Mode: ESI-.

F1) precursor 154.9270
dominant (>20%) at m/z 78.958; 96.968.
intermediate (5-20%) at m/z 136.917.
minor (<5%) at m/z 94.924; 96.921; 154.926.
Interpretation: Reads as inorganic or metal-containing ion.

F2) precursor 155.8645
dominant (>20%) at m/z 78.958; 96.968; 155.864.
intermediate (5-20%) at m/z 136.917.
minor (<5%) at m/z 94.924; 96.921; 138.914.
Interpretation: Reads as inorganic or metal-containing ion.

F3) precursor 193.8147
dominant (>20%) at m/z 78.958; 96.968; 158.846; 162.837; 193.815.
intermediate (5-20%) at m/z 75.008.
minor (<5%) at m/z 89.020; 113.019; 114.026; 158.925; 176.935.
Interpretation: Reads as inorganic or metal-containing ion.

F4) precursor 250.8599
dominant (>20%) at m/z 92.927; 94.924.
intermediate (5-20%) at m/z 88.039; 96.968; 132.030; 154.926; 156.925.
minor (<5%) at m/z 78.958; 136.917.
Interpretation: Reads as inorganic or metal-containing ion.

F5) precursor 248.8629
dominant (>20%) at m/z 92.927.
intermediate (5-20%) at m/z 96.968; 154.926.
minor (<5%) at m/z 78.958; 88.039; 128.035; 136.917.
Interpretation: Reads as inorganic or metal-containing ion.

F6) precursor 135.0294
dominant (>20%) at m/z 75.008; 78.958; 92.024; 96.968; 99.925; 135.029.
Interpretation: The ion is C4H7O5-.

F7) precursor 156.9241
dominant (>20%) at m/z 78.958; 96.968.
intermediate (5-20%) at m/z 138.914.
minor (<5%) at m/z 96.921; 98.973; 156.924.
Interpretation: Reads as inorganic or metal-containing ion.

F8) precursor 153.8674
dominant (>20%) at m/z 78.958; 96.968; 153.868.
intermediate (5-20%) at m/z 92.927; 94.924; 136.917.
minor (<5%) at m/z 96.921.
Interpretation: Reads as inorganic or metal-containing ion.

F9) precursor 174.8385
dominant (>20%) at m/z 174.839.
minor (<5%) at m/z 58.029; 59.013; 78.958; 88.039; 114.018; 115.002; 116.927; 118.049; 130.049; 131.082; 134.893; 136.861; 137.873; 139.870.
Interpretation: No confident formula. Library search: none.

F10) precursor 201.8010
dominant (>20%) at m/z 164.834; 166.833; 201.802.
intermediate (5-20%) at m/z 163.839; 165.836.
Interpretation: Reads as inorganic or metal-containing ion.

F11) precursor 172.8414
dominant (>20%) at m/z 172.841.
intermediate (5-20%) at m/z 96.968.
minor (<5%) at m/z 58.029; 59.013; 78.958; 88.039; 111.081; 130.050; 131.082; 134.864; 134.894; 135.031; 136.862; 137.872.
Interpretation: No confident formula. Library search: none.

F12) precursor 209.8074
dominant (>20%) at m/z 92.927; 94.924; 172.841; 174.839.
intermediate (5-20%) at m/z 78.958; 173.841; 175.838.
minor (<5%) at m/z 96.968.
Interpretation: Reads as inorganic or metal-containing ion.

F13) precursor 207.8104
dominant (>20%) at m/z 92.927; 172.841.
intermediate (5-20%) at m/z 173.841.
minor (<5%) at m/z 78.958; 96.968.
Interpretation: Reads as inorganic or metal-containing ion.

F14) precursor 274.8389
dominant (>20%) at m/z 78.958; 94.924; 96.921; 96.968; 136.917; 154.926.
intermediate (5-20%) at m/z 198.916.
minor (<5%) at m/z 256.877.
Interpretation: Reads as inorganic or metal-containing ion.

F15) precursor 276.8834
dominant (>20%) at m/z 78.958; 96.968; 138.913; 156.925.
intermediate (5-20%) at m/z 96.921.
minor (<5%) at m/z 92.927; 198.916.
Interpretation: Reads as inorganic or metal-containing ion.

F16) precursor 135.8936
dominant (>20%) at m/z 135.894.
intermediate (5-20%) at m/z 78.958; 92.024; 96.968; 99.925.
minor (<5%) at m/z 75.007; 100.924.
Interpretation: Reads as inorganic or metal-containing ion.

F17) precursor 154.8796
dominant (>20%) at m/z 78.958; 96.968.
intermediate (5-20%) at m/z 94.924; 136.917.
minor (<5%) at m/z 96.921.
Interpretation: Reads as inorganic or metal-containing ion.

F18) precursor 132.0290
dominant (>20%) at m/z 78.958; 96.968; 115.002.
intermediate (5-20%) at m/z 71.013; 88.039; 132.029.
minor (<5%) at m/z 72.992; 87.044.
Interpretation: [M-H]- of C4H7NO4; best candidate, uncertain: Aspartic acid, NC(CC(=O)O)C(=O)O. Some main peaks are unassigned, so the spectrum may be mixed.

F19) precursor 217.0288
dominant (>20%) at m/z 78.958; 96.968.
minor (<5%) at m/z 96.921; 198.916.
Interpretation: Reads as inorganic or metal-containing ion.

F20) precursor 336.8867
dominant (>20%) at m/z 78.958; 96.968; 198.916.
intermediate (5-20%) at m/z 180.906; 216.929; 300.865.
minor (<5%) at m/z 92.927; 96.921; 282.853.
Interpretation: Reads as inorganic or metal-containing ion.

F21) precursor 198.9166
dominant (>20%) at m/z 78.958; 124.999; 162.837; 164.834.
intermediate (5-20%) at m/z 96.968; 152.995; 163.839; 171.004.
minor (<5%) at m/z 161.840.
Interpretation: Reads as inorganic or metal-containing ion.

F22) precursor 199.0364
dominant (>20%) at m/z 78.958 [O3P- (loss of C5H12O3)]; 124.999 [C2H6O4P- (loss of C3H6O2)]; 162.837; 164.834; 199.036 [C5H12O6P- (precursor)].
intermediate (5-20%) at m/z 96.968 [H2O4P- (loss of C5H10O2)]; 152.995 [C3H6O5P- (loss of C2H6O)]; 163.839; 171.004 [C3H8O6P- (loss of C2H4)].
Interpretation: Best ion formula, uncertain: C5H12O6P-.

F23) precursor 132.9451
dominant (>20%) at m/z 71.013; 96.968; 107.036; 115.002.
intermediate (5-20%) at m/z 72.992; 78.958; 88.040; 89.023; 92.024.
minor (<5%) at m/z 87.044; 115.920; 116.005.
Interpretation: Reads as inorganic or metal-containing ion. A better scan would help confirm this.

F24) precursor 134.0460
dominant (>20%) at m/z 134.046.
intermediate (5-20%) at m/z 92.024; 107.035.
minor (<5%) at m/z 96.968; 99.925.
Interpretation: Best ion formula, uncertain: C4H8NO4-. This ion alone may not settle the call.

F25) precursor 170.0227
dominant (>20%) at m/z 134.046 [C5H4N5- (loss of HCl)].
intermediate (5-20%) at m/z 78.958; 96.968.
minor (<5%) at m/z 134.864; 135.032; 135.051.
Interpretation: Best ion formula, uncertain: C5H5ClN5-.

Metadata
Species named by the depositors: Rattus norvegicus
Mass spectrometer: Thermo Q Exactive HF-X Orbitrap
Method: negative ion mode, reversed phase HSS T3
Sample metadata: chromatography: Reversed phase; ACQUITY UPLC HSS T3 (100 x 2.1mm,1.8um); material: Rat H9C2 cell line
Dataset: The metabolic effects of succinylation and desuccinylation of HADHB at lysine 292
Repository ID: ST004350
